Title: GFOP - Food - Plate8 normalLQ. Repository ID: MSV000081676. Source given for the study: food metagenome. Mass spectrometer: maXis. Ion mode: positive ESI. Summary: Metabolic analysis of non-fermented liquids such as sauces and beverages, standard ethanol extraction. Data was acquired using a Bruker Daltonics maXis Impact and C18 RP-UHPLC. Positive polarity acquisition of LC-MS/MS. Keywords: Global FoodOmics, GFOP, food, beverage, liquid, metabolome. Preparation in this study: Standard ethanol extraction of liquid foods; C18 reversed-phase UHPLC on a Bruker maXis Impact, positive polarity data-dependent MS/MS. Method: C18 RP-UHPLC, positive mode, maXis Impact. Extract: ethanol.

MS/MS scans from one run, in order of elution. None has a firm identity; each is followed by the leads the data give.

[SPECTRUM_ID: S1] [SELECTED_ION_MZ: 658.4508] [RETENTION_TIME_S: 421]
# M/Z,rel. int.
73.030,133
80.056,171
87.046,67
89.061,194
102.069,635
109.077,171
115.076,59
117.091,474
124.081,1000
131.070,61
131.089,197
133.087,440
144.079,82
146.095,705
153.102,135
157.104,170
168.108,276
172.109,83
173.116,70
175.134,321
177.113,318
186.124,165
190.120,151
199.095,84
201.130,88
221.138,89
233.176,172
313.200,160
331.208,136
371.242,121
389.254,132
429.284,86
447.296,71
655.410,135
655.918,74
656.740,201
By mass alone: 153.102 C8H13N2O+, 117.091 C6H13O2+.

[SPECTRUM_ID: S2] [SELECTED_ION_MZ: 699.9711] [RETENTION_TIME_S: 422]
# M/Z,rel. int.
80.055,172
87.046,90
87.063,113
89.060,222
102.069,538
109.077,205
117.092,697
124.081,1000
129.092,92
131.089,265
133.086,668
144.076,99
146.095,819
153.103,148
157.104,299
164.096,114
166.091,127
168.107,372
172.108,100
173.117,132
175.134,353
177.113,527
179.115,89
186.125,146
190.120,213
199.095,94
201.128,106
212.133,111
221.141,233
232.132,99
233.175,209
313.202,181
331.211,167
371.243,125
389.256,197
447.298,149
By mass alone: 173.117 C9H17O3+, 172.108 C7H14N3O2+, 153.103 C8H13N2O+, 144.076 C5H10N3O2+, 109.077 C6H9N2+.

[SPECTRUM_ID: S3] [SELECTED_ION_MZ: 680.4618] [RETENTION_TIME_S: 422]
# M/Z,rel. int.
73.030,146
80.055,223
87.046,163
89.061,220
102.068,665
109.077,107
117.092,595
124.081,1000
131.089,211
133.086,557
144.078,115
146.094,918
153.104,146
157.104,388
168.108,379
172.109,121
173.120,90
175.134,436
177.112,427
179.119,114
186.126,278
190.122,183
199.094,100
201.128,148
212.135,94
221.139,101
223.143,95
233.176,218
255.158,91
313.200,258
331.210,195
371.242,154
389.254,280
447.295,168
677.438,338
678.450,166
By mass alone: 109.077 C6H9N2+.

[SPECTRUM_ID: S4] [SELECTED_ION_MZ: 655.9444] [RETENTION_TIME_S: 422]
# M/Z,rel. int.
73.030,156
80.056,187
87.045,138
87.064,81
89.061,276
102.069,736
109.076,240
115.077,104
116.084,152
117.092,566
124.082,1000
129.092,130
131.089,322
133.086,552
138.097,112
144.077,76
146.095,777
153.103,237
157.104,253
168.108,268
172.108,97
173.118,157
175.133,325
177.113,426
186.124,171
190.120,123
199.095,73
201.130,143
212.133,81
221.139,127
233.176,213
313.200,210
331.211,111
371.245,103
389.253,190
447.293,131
By mass alone: 173.118 C9H17O3+, 172.108 C7H14N3O2+, 153.103 C8H13N2O+, 144.077 C5H10N3O2+, 109.076 C6H9N2+.

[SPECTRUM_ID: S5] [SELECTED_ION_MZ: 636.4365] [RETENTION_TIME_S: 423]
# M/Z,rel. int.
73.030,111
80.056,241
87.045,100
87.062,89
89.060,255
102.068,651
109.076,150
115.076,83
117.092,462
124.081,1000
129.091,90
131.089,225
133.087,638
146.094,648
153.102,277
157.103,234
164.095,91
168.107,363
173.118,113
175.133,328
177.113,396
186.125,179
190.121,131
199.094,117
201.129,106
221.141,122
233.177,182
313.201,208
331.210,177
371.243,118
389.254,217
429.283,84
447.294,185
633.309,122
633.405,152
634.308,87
By mass alone: 173.118 C9H17O3+, 153.102 C8H13N2O+, 129.091 C7H13O2+, 117.092 C6H13O2+, 109.076 C6H9N2+.

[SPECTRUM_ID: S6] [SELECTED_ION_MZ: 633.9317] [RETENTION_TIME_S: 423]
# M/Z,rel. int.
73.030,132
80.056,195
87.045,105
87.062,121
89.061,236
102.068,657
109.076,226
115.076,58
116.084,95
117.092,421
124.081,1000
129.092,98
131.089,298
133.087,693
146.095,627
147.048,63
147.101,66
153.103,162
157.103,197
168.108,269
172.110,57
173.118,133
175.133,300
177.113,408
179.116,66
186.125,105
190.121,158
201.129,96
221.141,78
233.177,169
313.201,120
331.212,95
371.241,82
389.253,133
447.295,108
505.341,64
By mass alone: 147.101 C7H15O3+, 109.076 C6H9N2+.

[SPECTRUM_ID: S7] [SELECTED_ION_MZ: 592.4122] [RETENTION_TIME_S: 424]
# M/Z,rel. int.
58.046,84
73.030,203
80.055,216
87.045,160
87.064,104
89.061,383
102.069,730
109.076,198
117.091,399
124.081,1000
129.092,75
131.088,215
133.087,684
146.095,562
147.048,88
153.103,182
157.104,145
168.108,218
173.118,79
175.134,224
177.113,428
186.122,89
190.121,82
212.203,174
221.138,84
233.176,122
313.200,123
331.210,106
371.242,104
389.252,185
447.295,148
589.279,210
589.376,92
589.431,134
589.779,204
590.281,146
By mass alone: 153.103 C8H13N2O+, 117.091 C6H13O2+, 109.076 C6H9N2+.

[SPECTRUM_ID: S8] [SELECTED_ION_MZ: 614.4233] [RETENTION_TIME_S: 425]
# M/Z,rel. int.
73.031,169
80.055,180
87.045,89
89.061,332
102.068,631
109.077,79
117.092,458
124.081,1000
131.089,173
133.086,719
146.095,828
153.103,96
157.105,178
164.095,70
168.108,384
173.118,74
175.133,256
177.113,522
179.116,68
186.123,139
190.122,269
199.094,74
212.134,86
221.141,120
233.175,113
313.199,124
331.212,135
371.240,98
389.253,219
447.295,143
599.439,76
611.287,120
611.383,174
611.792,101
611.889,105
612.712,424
By mass alone: 153.103 C8H13N2O+, 109.077 C6H9N2+.

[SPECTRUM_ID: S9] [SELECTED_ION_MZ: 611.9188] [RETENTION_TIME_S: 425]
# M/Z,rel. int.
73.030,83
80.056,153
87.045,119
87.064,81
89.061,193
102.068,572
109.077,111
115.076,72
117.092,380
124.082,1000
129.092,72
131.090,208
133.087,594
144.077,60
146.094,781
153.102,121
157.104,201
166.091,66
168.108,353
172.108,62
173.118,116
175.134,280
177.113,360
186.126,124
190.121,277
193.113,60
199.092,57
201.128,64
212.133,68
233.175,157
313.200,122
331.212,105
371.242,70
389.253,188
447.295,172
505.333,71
By mass alone: 172.108 C7H14N3O2+, 153.102 C8H13N2O+, 115.076 C6H11O2+, 109.077 C6H9N2+.

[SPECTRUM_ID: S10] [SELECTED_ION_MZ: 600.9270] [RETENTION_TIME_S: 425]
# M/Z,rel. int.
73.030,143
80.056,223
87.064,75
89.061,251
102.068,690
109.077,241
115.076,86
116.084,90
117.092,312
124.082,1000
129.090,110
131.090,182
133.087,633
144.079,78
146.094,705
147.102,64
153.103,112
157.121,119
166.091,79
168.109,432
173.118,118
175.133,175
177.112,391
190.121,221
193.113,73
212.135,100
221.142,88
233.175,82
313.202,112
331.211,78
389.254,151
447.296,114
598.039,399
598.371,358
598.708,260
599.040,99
By mass alone: 173.118 C9H17O3+, 153.103 C8H13N2O+, 147.102 C7H15O3+, 109.077 C6H9N2+.

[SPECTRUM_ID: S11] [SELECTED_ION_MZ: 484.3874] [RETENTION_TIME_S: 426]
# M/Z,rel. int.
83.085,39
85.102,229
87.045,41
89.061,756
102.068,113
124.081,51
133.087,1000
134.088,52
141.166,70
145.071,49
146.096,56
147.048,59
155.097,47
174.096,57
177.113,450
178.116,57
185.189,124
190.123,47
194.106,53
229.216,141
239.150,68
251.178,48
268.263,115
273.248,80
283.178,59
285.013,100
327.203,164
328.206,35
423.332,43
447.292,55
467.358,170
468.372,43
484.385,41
By mass alone: 146.096 C10H12N+.

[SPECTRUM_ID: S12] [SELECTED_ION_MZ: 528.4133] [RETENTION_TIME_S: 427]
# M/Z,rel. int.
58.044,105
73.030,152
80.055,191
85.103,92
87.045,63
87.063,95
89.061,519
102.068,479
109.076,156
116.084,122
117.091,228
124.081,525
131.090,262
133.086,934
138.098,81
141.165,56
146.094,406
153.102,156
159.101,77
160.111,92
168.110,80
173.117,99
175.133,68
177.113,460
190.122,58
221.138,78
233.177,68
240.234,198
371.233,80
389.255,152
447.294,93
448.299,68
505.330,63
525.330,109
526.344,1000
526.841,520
Tentative composition C26H58NO9+. This scan alone may not settle the call.

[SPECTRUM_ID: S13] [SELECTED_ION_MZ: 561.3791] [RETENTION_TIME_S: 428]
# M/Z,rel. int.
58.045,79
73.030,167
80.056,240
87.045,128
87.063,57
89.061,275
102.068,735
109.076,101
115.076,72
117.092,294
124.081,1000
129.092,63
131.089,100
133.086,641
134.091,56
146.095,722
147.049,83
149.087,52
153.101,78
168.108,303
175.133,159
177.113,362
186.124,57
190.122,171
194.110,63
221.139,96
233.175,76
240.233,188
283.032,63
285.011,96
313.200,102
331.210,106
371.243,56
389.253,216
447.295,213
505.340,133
By mass alone: 115.076 C6H11O2+, 109.076 C6H9N2+.

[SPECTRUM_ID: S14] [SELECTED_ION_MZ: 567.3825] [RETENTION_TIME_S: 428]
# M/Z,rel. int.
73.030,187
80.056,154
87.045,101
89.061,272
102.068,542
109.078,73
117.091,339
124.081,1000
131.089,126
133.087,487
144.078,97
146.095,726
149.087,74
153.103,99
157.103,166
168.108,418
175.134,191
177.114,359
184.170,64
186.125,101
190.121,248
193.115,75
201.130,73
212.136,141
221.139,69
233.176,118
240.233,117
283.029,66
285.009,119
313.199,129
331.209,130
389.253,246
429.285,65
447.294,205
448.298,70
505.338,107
By mass alone: 153.103 C8H13N2O+, 117.091 C6H13O2+.

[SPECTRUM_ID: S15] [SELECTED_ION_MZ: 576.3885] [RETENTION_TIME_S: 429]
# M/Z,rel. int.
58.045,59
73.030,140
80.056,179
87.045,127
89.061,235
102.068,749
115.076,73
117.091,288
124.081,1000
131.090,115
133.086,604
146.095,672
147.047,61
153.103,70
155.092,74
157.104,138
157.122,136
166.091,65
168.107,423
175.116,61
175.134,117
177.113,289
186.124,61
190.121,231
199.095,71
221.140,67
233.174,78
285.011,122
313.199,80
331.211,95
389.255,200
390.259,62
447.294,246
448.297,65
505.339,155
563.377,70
By mass alone: 157.122 C9H17O2+, 117.091 C6H13O2+.
